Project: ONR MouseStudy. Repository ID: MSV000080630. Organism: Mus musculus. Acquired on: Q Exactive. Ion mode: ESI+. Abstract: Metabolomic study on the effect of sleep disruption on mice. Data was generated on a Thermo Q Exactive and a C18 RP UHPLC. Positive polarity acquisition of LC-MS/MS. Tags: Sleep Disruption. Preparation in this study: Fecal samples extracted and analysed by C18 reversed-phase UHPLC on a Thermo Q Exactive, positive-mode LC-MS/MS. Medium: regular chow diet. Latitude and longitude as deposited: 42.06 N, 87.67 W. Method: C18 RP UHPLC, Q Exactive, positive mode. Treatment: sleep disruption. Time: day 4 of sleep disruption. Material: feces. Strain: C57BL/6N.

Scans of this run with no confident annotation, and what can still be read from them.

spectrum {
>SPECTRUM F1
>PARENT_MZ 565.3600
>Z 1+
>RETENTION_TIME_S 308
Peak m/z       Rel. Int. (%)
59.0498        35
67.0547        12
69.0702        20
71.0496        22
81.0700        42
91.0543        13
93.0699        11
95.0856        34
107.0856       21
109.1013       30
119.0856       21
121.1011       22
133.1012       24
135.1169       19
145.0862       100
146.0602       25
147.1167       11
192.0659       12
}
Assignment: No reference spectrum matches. No confident formula. Fragments with one fitting formula: 147.1167 C11H15+, 135.1169 C10H15+, 133.1012 C10H13+, 119.0856 C9H11+, 109.1013 C8H13+, 107.0856 C8H11+, 95.0856 C7H11+, 93.0699 C7H9+, 91.0543 C7H7+, 81.0700 C6H9+, 71.0496 C4H7O+, 69.0702 C5H9+, 67.0547 C5H7+, 59.0498 C3H7O+.

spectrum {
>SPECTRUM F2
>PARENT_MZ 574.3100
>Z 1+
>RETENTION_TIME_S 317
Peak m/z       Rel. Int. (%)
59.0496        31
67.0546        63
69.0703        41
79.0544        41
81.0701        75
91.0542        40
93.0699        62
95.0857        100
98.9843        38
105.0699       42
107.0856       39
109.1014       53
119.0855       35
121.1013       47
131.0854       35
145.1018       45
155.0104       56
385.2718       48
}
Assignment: Ion formula probably C28H49NO9P+. (p = 0.76).
Peaks: 59.0496 C3H7O+; 67.0546 C5H7+; 69.0703 C5H9+; 79.0544 C6H7+; 81.0701 C6H9+; 91.0542 C7H7+; 93.0699 C7H9+; 95.0857 C7H11+; 98.9843 H4O4P+; 105.0699 C8H9+; 107.0856 C8H11+; 109.1014 C8H13+; 119.0855 C9H11+; 131.0854 C10H11+; 145.1018 C11H13+; 155.0104 C3H8O5P+

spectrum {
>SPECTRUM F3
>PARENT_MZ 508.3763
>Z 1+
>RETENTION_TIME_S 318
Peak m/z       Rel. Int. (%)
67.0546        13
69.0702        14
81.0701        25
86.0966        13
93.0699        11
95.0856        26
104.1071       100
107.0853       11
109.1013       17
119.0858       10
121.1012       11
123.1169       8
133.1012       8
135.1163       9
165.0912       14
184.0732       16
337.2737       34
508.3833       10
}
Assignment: Ion formula probably C26H55NO6P+. (p = 0.57).
Peaks: 67.0546 C5H7+; 69.0702 C5H9+; 81.0701 C6H9+; 86.0966 C5H12N+; 93.0699 C7H9+; 95.0856 C7H11+; 104.1071 C5H14NO+; 107.0853 C8H11+; 109.1013 C8H13+; 119.0858 C9H11+; 123.1169 C9H15+; 133.1012 C10H13+; 135.1163 C10H15+; 165.0912 C10H13O2+; 184.0732 C5H15NO4P+

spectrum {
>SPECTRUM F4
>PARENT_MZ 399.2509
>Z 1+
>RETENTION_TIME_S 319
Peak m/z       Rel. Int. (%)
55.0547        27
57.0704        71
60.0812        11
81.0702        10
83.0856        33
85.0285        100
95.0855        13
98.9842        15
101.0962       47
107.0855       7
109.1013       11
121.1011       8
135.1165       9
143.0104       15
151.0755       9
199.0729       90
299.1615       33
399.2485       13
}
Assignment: Likely Tri(butoxyethyl)phosphate, CCCCOCCOP(=O)(OCCOCCCC)OCCOCCCC (C18H39O7P, [M+H]+). (p = 0.85).
Peaks: 55.0547 C4H7+; 57.0704 C4H9+; 81.0702 C6H9+; 83.0856 C6H11+; 85.0285 C4H5O2+; 95.0855 C7H11+; 98.9842 H4O4P+; 101.0962 C6H13O+; 107.0855 C8H11+; 109.1013 C8H13+; 135.1165 C10H15+; 143.0104 C2H8O5P+; 151.0755 C9H11O2+; 199.0729 C6H16O5P+; 299.1615 C12H28O6P+; 399.2485 precursor
Possible structures for C18H39O7P [M+H]+ (probability): Tri(butoxyethyl)phosphate, CCCCOCCOP(=O)(OCCOCCCC)OCCOCCCC: 0.85; none of these: 0.15

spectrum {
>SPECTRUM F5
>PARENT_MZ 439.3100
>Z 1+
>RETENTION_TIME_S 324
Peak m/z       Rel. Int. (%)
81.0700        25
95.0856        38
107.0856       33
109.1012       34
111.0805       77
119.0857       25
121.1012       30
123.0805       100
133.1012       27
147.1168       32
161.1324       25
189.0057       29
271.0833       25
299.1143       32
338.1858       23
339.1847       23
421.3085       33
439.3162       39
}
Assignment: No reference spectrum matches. No confident formula. Fragments with one fitting formula: 161.1324 C12H17+, 147.1168 C11H15+, 133.1012 C10H13+, 119.0857 C9H11+, 109.1012 C8H13+, 107.0856 C8H11+, 95.0856 C7H11+, 81.0700 C6H9+.

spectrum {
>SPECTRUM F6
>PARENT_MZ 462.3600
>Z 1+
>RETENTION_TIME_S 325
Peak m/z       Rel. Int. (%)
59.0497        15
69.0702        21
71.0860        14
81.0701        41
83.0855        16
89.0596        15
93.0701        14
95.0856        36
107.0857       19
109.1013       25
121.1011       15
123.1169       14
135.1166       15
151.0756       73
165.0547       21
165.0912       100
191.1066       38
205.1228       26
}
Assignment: C28H48NO4+; most likely C28H44O4 as [M+NH4]+. No structure assigned. Class: Prenol lipids. This scan alone may not settle the call. (p = 0.87).
Peaks: 59.0497 C3H7O+; 69.0702 C5H9+; 71.0860 C5H11+; 81.0701 C6H9+; 83.0855 C6H11+; 93.0701 C7H9+; 95.0856 C7H11+; 107.0857 C8H11+; 109.1013 C8H13+; 123.1169 C9H15+; 135.1166 C10H15+; 151.0756 C9H11O2+; 165.0547 C9H9O3+; 165.0912 C10H13O2+; 191.1066 C12H15O2+; 205.1228 C13H17O2+

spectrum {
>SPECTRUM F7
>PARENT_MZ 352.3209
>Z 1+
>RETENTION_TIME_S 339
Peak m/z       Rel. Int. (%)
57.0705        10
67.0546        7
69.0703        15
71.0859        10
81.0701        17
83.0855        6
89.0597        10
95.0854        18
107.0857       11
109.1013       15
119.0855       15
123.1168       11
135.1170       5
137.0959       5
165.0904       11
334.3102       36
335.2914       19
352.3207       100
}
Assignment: C22H42NO2+; most likely C22H41NO2 as [M+H]+. No structure assigned. (p = 0.82).
Peaks: 57.0705 C4H9+; 67.0546 C5H7+; 69.0703 C5H9+; 71.0859 C5H11+; 81.0701 C6H9+; 83.0855 C6H11+; 95.0854 C7H11+; 107.0857 C8H11+; 109.1013 C8H13+; 119.0855 C9H11+; 123.1168 C9H15+; 135.1170 C10H15+; 137.0959 C9H13O+; 165.0904 C10H13O2+; 334.3102 C22H40NO+ (H2O lost); 352.3207 precursor

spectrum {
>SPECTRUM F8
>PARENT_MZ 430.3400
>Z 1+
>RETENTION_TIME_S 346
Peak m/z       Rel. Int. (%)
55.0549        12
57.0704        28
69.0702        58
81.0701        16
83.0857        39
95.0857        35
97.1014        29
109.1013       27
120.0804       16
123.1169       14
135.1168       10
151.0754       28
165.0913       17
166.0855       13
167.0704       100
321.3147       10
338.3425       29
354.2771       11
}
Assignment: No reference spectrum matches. No confident formula. Fragments with one fitting formula: 135.1168 C10H15+, 123.1169 C9H15+, 120.0804 C8H10N+, 109.1013 C8H13+, 97.1014 C7H13+, 95.0857 C7H11+, 83.0857 C6H11+, 81.0701 C6H9+, 69.0702 C5H9+, 57.0704 C4H9+, 55.0549 C4H7+. Often a marker: 120.0804 (phenylalanine immonium); isomers are possible.
